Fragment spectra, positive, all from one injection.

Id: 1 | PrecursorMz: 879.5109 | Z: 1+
{119.0881, 5}
{129.0571, 4}
{161.1340, 12}
{175.1522, 7}
{185.1358, 10}
{214.1721, 12} <C16H22+•>
{267.2134, 3}
{291.2325, 10} <C19H31O2+>
{335.2590, 18} <C21H35O3+>
{341.2507, 15}
{525.2803, 11} <C24H46O10P+>
{619.4724, 100}
{620.4739, 29}
//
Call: Likely formula C47H75O13P ([M+H]+, ion C47H76O13P+). Estimated probability 0.76. Retention 4.9 min.

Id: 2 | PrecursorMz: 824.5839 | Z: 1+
{86.0985, 4}
{104.1049, 2}
{184.0732, 33} <C5H15NO4P+>
{227.0455, 3} <C10H12O4P+>
{321.2435, 5} <C20H33O3+>
{356.0750, 1}
{411.2745, 3} <C23H39O6+>
{415.0317, 1}
{518.8943, 2}
{541.3405, 4}
{563.0769, 2}
{617.3627, 2}
{632.2214, 3}
{683.5168, 3}
{701.4916, 1}
{789.1026, 5}
{806.5585, 16}
{807.5057, 2}
{813.8514, 5}
{824.5764, 100} <precursor>
//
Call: Likely formula C46H82NO9P ([M+H]+, ion C46H83NO9P+). Estimated probability 0.74. Retention 5.2 min.

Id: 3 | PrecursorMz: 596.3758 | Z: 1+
{71.0866, 14}
{98.9853, 5}
{184.0734, 100} <C5H15NO4P+>
{185.0763, 12}
{301.1645, 9}
{357.0555, 6}
{372.1528, 8}
{518.3204, 5} <C26H49NO7P+ (C6H6 lost)>
{537.2985, 10} <C29H46O7P+ (C3H9N lost)>
{578.3757, 13}
//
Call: Probably LPC 24:6, C32H54NO7P, as [M+H]+. Estimated probability 0.73. Retention 3.5 min.

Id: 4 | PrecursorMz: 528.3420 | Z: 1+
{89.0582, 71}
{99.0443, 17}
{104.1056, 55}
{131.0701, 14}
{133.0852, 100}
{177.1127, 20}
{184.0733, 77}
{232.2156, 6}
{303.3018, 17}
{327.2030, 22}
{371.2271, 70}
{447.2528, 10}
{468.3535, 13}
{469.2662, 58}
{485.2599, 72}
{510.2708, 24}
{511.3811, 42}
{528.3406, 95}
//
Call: Mass differences fit C3H9N to 469.2662. Fragments with one fitting formula: 99.0443 C5H7O2+. Formula: undetermined. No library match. Retention 3.9 min.

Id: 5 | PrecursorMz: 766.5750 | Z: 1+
{184.0733, 43} <C5H15NO4P+>
{185.0775, 6}
{283.2802, 3}
{313.2719, 3}
{314.2748, 7}
{482.3477, 2}
{527.2974, 3}
{623.5100, 12}
{624.5071, 19}
{625.4318, 5}
{625.5129, 100}
{626.2399, 4}
{626.5059, 11}
{707.4664, 3}
//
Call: Ion formula probably C44H81NO7P+. Estimated probability 0.82. Retention 6.2 min.

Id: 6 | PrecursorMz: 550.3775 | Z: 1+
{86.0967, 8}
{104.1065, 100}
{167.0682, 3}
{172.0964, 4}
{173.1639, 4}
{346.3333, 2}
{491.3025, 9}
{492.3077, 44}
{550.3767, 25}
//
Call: Fragments with one fitting formula: 104.1065 C5H14NO+, 86.0967 C5H12N+. Commonly read as 104.1065 (choline), though other structures fit. Formula: undetermined. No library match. Retention 3.7 min.

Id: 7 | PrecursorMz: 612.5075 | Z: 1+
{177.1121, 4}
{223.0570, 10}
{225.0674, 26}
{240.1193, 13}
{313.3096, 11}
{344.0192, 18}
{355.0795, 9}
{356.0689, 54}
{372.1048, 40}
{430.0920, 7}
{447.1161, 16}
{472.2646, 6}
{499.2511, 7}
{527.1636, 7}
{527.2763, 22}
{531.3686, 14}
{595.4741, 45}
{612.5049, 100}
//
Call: Ion formula probably C32H70NO9+. A better scan would help confirm this. Retention 4.6 min.

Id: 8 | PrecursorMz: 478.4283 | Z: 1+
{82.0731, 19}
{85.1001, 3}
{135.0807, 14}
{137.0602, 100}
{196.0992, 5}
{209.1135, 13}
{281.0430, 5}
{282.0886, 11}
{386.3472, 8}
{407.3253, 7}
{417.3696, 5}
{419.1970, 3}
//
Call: Tentative formulas, best first: C30H56NO3+, score 0.65. If right, neutral C30H55NO3, [M+H]+. Under C30H56NO3+: main product ions: 417.3696 C28H49O2+, 137.0602 C8H9O2+, 135.0807 C9H11O+. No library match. Retention 5.3 min.

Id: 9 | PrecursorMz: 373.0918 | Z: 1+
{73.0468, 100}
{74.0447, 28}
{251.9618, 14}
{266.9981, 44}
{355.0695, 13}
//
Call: Likely siloxane background ion. A better scan would help confirm this. Estimated probability 0.93. Retention 5.4 min.

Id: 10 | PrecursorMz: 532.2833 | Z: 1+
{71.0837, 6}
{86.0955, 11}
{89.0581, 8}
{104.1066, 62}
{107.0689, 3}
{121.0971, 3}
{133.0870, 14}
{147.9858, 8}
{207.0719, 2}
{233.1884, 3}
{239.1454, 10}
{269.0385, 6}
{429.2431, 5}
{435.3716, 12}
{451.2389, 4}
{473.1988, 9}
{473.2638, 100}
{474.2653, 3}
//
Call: Fragments with one fitting formula: 104.1066 C5H14NO+, 86.0955 C5H12N+. Commonly read as 104.1066 (choline), though other structures fit. Formula: undetermined. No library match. Retention 3.4 min.

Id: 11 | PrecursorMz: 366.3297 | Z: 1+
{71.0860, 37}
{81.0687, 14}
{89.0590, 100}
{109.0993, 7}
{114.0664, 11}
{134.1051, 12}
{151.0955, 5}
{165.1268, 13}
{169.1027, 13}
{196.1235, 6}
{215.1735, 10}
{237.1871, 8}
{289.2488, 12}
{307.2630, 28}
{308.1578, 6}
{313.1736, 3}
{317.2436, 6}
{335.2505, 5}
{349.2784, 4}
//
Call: Fragments with one fitting formula: 89.0590 C4H9O2+, 71.0860 C5H11+. Commonly read as 89.0590 (polyethylene glycol unit), though other structures fit. Formula: undetermined. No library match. Retention 3.4 min.

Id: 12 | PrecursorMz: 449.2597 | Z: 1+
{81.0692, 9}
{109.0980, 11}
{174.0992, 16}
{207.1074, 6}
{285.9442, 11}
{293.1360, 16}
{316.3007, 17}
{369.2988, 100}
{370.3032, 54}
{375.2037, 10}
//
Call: Ion formula probably C20H42NaO7S+. Much of the strong signal is not assigned to this ion. Retention 3.3 min.

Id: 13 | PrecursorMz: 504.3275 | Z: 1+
{71.0871, 3}
{81.0693, 9} <C6H9+>
{83.0864, 4}
{85.0999, 8}
{89.0601, 6} <C4H9O2+>
{90.0908, 5}
{113.1315, 3}
{148.1205, 3}
{195.1202, 3}
{232.1235, 3}
{239.1470, 7}
{250.1764, 3}
{301.2534, 3}
{341.2692, 5} <C20H37O4+>
{344.3206, 2}
{363.3365, 4}
{400.9869, 8}
{407.3366, 100} <C22H47O6+ (H3NO3S lost)>
{408.3408, 12}
{424.3624, 43}
{425.3613, 3}
{486.3013, 3}
//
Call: Tentatively C12-alkyl-5-ethoxy-sulfate, CCCCCCCCCCCCOCCOCCOCCOCCOCCOS(=O)(=O)O or a related isomer (C22H46O9S, [M+NH4]+). Estimated probability 0.58. Retention 3.1 min.
Chance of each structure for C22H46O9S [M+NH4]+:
- 58% C12-alkyl-5-ethoxy-sulfate, CCCCCCCCCCCCOCCOCCOCCOCCOCCOS(=O)(=O)O
- 42% none of these

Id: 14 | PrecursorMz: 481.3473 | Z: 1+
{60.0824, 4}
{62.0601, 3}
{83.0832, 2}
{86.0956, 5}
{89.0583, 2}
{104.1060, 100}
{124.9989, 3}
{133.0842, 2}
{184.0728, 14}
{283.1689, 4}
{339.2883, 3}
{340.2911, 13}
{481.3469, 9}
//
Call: Fragments with one fitting formula: 104.1060 C5H14NO+, 86.0956 C5H12N+. Commonly read as 104.1060 (choline), though other structures fit. Formula: undetermined. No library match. Retention 3.8 min.

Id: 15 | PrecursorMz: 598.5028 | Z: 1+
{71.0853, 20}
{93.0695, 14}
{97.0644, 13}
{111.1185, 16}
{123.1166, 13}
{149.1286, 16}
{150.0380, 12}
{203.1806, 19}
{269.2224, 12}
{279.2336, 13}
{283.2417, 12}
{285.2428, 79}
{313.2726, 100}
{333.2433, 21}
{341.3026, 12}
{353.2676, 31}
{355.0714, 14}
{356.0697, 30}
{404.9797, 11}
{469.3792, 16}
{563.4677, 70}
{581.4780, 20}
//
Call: Fragments with one fitting formula: 123.1166 C9H15+, 93.0695 C7H9+, 71.0853 C5H11+. Formula: undetermined. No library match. Retention 5.6 min.

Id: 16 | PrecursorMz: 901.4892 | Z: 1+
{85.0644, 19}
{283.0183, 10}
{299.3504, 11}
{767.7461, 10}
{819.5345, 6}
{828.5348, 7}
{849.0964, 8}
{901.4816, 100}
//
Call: Ion formula probably C47H75NaO13P+. This ion alone may not settle the call. Retention 4.9 min.

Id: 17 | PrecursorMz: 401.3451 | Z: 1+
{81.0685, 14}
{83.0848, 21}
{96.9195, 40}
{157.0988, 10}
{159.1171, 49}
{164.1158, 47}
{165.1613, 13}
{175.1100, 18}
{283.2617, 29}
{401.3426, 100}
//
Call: Ion formula probably C27H45O2+. Retention 4.9 min.

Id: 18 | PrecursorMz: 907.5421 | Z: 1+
{79.0549, 12} <C6H7+>
{117.0685, 5}
{161.1319, 13} <C12H17+>
{267.2053, 3}
{323.2403, 3}
{335.0766, 7} <C16H15O8+>
{361.2744, 6} <C23H37O3+>
{363.2879, 13} <C23H39O3+>
{364.2894, 3}
{445.3716, 7}
{494.8159, 3}
{578.9052, 6}
{599.9583, 3}
{647.3776, 4}
{647.5031, 100}
{648.5076, 17}
{649.0087, 2}
{844.5405, 4}
{849.5786, 7}
{907.5370, 30} <precursor>
//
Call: Probably PI 40:8, C49H79O13P, as [M+H]+. Estimated probability 0.79. Retention 5.2 min.

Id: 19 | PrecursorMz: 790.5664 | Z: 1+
{111.0440, 8} <C6H7O2+>
{133.0839, 10}
{145.0990, 6}
{184.0719, 100} <C5H15NO4P+>
{339.1968, 10} <C22H27O3+>
{342.1822, 5} <C17H29NO4P+>
{353.2179, 12}
{478.3312, 8} <C24H49NO6P+>
{513.2777, 8}
{568.2606, 6}
{607.4293, 5}
{679.7471, 6}
{690.4818, 9}
{732.4337, 8}
//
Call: Ion formula probably C42H81NO10P+. Estimated probability 0.78. Retention 4.7 min.

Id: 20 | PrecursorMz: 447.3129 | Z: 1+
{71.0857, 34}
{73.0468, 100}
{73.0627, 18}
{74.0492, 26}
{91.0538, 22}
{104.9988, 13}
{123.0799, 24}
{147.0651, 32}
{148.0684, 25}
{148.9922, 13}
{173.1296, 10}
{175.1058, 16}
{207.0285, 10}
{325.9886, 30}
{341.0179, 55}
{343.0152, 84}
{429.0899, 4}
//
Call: Ion formula probably C25H44NaO5+. This ion alone may not settle the call. Much of the strong signal is not assigned to this ion. Retention 4.5 min.

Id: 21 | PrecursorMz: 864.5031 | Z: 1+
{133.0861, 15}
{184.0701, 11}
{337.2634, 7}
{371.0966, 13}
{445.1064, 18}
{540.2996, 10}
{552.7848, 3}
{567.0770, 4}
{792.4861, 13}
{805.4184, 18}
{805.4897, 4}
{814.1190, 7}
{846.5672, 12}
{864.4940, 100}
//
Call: Mass differences fit C3H9N to 805.4184. Fragments with one fitting formula: 133.0861 C6H13O3+. Commonly read as 133.0861 (polyethylene glycol unit), though other structures fit. Formula: undetermined. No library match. Retention 5.5 min.

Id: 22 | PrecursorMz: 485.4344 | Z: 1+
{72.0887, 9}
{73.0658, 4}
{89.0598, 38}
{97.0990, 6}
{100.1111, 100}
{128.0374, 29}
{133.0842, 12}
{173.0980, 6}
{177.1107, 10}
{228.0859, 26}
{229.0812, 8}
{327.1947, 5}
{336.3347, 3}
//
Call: Fragments with one fitting formula: 100.1111 C6H14N+, 89.0598 C4H9O2+. Commonly read as 89.0598 (polyethylene glycol unit), though other structures fit. Formula: undetermined. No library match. Retention 4.5 min.

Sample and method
Mass spectrometer: 6560 Q-TOF LC/MS
Study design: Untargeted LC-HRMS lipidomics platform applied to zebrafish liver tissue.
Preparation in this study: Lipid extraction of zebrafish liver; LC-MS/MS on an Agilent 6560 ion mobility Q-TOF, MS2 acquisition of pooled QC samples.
Run type: pooled QC
Title: Lipidomics of zebrafish liver tissues
MassIVE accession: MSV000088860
